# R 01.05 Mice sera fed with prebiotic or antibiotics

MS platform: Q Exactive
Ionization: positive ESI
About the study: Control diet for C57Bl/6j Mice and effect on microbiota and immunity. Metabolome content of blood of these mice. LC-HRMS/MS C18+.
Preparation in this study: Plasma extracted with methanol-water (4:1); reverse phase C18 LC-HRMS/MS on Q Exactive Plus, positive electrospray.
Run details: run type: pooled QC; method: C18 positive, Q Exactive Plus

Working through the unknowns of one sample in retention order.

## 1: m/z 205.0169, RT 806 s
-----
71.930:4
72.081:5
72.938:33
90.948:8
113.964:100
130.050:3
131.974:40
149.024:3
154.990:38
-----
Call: Reads as inorganic or metal-containing ion. Confidence 0.80.

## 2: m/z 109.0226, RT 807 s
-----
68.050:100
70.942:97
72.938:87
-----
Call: Reads as inorganic or metal-containing ion. This scan alone may not settle the call. Confidence 0.78.

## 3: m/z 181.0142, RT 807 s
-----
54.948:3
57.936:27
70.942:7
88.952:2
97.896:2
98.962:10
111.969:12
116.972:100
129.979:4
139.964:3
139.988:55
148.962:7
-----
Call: Reads as inorganic or metal-containing ion. Confidence 0.80.
